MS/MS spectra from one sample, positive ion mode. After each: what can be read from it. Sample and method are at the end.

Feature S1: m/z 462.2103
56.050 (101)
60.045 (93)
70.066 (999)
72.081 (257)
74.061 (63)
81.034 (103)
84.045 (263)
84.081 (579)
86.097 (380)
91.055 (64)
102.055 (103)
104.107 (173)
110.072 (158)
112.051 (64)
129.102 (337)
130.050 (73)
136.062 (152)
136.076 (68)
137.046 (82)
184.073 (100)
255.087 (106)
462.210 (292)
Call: Small ions: 130.050 C5H8NO3+, 112.051 C4H6N3O+, 110.072 C5H8N3+, 104.107 C5H14NO+, 102.055 C4H8NO2+, 91.055 C7H7+, 86.097 C5H12N+, 84.081 C5H10N+, 84.045 C4H6NO+, 81.034 C5H5O+, 74.061 C3H8NO+, 72.081 C4H10N+, 70.066 C4H8N+, 60.045 C2H6NO+, 56.050 C3H6N+. No confident formula. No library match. Elutes at 122 s.

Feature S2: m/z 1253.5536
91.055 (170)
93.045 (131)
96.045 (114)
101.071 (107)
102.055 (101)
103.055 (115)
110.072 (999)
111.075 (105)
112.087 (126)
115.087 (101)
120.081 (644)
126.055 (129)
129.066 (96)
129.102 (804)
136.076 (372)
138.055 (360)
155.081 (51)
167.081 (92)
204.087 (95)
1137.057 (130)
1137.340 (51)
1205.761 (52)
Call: Small ions: 138.055 C7H8NO2+, 129.066 C5H9N2O2+, 120.081 C8H10N+, 115.087 C5H11N2O+, 112.087 C5H10N3+, 110.072 C5H8N3+, 103.055 C8H7+, 102.055 C4H8NO2+, 101.071 C4H9N2O+, 96.045 C5H6NO+, 93.045 C5H5N2+, 91.055 C7H7+. No confident formula. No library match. Elutes at 365 s.

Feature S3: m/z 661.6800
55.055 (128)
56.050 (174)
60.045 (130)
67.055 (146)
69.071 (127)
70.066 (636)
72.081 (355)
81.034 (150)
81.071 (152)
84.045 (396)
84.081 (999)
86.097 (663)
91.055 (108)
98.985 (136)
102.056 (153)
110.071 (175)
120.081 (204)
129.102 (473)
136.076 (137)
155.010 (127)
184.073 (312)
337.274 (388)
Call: Small ions: 120.081 C8H10N+, 110.071 C5H8N3+, 102.056 C4H8NO2+, 91.055 C7H7+, 86.097 C5H12N+, 84.081 C5H10N+, 84.045 C4H6NO+, 81.071 C6H9+, 81.034 C5H5O+, 72.081 C4H10N+, 70.066 C4H8N+, 69.071 C5H9+, 67.055 C5H7+, 60.045 C2H6NO+, 56.050 C3H6N+, 55.055 C4H7+. No confident formula. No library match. Elutes at 359 s.

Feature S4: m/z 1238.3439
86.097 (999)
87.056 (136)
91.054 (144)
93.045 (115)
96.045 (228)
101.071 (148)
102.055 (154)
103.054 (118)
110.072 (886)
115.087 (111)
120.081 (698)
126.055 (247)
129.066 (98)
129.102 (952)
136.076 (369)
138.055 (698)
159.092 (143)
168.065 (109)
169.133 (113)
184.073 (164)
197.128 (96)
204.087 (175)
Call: Small ions: 159.092 C10H11N2+, 136.076 C8H10NO+, 129.066 C5H9N2O2+, 120.081 C8H10N+, 115.087 C5H11N2O+, 110.072 C5H8N3+, 103.054 C8H7+, 102.055 C4H8NO2+, 101.071 C4H9N2O+, 96.045 C5H6NO+, 93.045 C5H5N2+, 91.054 C7H7+, 87.056 C3H7N2O+, 86.097 C5H12N+. No confident formula. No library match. Elutes at 356 s.

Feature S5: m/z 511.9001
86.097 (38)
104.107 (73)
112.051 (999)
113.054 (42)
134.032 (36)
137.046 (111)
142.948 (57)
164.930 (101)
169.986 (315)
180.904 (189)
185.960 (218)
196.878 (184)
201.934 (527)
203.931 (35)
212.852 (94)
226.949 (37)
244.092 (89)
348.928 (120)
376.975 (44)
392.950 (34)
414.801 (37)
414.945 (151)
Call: Reads as inorganic or metal-containing ion. Elutes at 18 s.

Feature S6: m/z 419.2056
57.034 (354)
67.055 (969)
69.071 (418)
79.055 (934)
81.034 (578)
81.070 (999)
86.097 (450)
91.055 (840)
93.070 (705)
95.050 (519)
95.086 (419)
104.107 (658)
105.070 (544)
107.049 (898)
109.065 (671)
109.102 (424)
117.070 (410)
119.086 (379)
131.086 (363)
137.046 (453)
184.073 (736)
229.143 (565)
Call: Small ions: 137.046 C5H5N4O+, 131.086 C10H11+, 119.086 C9H11+, 117.070 C9H9+, 109.102 C8H13+, 109.065 C7H9O+, 107.049 C7H7O+, 105.070 C8H9+, 104.107 C5H14NO+, 95.086 C7H11+, 95.050 C6H7O+, 93.070 C7H9+, 91.055 C7H7+, 86.097 C5H12N+, 81.070 C6H9+, 81.034 C5H5O+, 79.055 C6H7+, 69.071 C5H9+, 67.055 C5H7+, 57.034 C3H5O+. No confident formula. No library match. Elutes at 149 s.

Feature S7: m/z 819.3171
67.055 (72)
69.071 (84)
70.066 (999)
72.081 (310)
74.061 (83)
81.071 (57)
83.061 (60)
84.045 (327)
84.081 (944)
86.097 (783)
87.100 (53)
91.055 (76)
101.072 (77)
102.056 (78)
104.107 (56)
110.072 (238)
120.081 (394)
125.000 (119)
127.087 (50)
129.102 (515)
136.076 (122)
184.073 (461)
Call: Small ions: 127.087 C6H11N2O+, 120.081 C8H10N+, 110.072 C5H8N3+, 104.107 C5H14NO+, 102.056 C4H8NO2+, 101.072 C4H9N2O+, 91.055 C7H7+, 86.097 C5H12N+, 84.081 C5H10N+, 84.045 C4H6NO+, 83.061 C4H7N2+, 81.071 C6H9+, 74.061 C3H8NO+, 72.081 C4H10N+, 70.066 C4H8N+, 69.071 C5H9+, 67.055 C5H7+. No confident formula. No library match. Elutes at 354 s.

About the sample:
Organism: Mus musculus
Mass spectrometer: Q Exactive
Study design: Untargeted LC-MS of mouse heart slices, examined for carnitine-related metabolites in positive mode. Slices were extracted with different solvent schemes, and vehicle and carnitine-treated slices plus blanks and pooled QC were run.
Run details: extract: methanol-water (1:1); method: C8 column, positive mode, Q Exactive; material: heart slices; latitude and longitude as deposited: 35.19 N, 97.44 W
Project: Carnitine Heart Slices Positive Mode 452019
